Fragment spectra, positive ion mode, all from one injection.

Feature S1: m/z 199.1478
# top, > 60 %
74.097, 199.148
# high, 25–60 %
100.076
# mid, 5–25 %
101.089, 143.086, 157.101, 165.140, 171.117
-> Ion formula probably C15H19+. tR 282 s.

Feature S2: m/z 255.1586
# top, > 60 %
195.138 [C12H19O2+ loss of C2H4O2]
# mid, 5–25 %
57.070 [C4H9+], 109.101 [C8H13+], 137.096 [C9H13O+], 139.075 [C8H11O2+], 149.133 [C11H17+], 151.148 [C11H19+], 167.143 [C11H19O+ loss of C3H4O3], 196.140, 255.159 [C14H23O4+ precursor]
# low, ≤ 5 %
84.960, 135.080, 232.928
-> C14H23O4+; most likely C14H22O4 as [M+H]+. No structure assigned. (p = 0.90). tR 287 s.

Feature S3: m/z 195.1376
# top, > 60 %
113.964
# high, 25–60 %
57.070 [C4H9+], 71.952, 95.085 [C7H11+], 109.101 [C8H13+ loss of C4H6O2], 111.080 [C7H11O+ loss of C5H8O], 131.974, 135.044, 149.132 [C11H17+ loss of CH2O2], 167.143 [C11H19O+ loss of CO]
# mid, 5–25 %
58.066, 67.054 [C5H7+], 72.937, 93.070 [C7H9+], 107.085 [C8H11+ loss of C4H8O2], 112.978, 125.096 [C8H13O+ loss of C4H6O], 130.989, 136.047, 139.075 [C8H11O2+ loss of C4H8], 151.148 [C11H19+ loss of CO2], 195.138 [C12H19O2+ precursor]
# low, ≤ 5 %
90.948, 112.967, 121.101, 123.117 [C9H15+ loss of C3H4O2]
-> C12H19O2+; most likely C12H18O2 as [M+H]+. No structure assigned. (p = 0.73). tR 287 s.

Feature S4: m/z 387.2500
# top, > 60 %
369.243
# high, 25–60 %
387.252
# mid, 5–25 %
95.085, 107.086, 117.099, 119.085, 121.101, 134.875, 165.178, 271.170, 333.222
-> C22H36NaO4+; most likely C22H36O4 as [M+Na]+. No structure assigned. tR 289 s.

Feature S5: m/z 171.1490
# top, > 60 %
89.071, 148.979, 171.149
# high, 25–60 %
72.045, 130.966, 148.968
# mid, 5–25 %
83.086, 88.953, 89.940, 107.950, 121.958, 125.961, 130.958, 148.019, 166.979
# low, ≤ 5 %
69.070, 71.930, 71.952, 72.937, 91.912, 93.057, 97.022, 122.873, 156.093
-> C9H19N2O+; most likely C9H18N2O as [M+H]+. No structure assigned. tR 291 s.

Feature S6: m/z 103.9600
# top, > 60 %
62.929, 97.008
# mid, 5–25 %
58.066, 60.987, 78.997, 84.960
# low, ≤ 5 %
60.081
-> Likely inorganic or metal-containing ion. (p = 0.80). tR 296 s.

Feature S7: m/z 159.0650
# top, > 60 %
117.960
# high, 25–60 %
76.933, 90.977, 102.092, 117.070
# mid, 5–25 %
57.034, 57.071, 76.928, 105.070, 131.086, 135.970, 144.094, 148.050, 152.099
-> Likely inorganic or metal-containing ion. This scan alone may not settle the call. (p = 0.78). tR 302 s.

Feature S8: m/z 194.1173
# top, > 60 %
194.117 [C11H16NO2+ precursor]
# high, 25–60 %
135.044 [C8H7O2+ loss of C3H9N]
# mid, 5–25 %
58.066 [C3H8N+], 71.952, 111.968, 112.978, 130.989
# low, ≤ 5 %
107.049 [C7H7O+ loss of C4H9NO], 112.966, 129.979, 130.967, 148.977
-> C11H16NO2+; most likely C11H16NO2 as [M]+. No structure assigned. (p = 0.81). tR 302 s.
Chance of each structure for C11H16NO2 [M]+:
- (4-carboxyphenyl)methyl-trimethylazanium, C[N+](C)(C)Cc1ccc(C(=O)O)cc1: 48%
- (3-carboxyphenyl)methyl-trimethylazanium, C[N+](C)(C)Cc1cccc(C(=O)O)c1: 3%
- none of these: 49%

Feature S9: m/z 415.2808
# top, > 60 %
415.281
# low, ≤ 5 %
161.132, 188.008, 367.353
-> Ion formula probably C24H40NaO4+. tR 306 s.

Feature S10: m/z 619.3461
# top, > 60 %
202.084 [C10H13NNaO2+], 315.167
# mid, 5–25 %
148.073 [C7H11NNaO+], 316.171, 327.168 [C17H24N2NaO3+]
# low, ≤ 5 %
203.087
-> Likely Stercobilinogen, CCC1C(=O)NC(Cc2[nH]c(Cc3[nH]c(CC4NC(=O)C(C)C4CC)c(C)c3CCC(=O)O)c(CCC(=O)O)c2C)C1C (C33H48N4O6, [M+Na]+). (p = 0.77). tR 310 s.
Chance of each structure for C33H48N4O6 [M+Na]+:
- Stercobilinogen, CCC1C(=O)NC(Cc2[nH]c(Cc3[nH]c(CC4NC(=O)C(C)C4CC)c(C)c3CCC(=O)O)c(CCC(=O)O)c2C)C1C: 77%
- none of these: 23%

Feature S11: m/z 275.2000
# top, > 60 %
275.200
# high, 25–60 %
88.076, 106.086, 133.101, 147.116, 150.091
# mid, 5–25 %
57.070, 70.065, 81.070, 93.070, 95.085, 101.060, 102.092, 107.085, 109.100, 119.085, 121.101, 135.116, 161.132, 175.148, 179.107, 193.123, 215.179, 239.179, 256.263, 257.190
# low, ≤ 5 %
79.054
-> Mass differences fit H2O to 257.190, 2 H2O to 239.179, C2H4O2 to 215.179. By mass alone: 147.116 C11H15+, 135.116 C10H15+, 133.101 C10H13+, 121.101 C9H13+, 119.085 C9H11+, 107.085 C8H11+, 101.060 C5H9O2+, 95.085 C7H11+, 93.070 C7H9+, 81.070 C6H9+, 79.054 C6H7+, 70.065 C4H8N+, 57.070 C4H9+. Often a marker: 70.065 (proline immonium); isomers are possible. tR 310 s.

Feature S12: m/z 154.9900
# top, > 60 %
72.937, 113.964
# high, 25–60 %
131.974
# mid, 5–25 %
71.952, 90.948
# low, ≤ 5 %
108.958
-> Likely inorganic or metal-containing ion. (p = 0.80). tR 313 s.

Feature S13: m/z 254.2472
# top, > 60 %
254.248 [C16H32NO+ precursor]
# high, 25–60 %
100.076 [C5H10NO+]
# mid, 5–25 %
86.060 [C4H8NO+], 145.101
# low, ≤ 5 %
94.990
-> C16H32NO+; most likely C16H31NO as [M+H]+. No structure assigned. (p = 0.72). tR 313 s.

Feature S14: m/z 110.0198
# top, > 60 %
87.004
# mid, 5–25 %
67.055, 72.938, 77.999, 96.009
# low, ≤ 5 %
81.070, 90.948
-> Probably not a sample metabolite as such: magnesium adduct ion, MgC2H4N3O+. This scan alone may not settle the call. (p = 0.90). tR 315 s.

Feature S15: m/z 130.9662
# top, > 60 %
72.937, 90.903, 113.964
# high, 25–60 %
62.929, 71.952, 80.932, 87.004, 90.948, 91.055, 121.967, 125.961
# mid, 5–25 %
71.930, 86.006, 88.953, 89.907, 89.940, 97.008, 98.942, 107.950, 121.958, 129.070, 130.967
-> Likely inorganic or metal-containing ion. (p = 0.80). tR 318 s.

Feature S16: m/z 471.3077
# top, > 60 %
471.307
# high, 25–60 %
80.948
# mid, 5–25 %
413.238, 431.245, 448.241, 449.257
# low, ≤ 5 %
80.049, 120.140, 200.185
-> Ion formula probably C27H44NaO5+. This scan alone may not settle the call. tR 319 s.

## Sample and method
Species: Rattus
Acquired on: Q Exactive
Preparation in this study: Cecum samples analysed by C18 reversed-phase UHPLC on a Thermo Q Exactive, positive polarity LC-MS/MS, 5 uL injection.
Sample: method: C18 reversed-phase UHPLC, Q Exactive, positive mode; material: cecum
Title: SEED - Rat Cecum
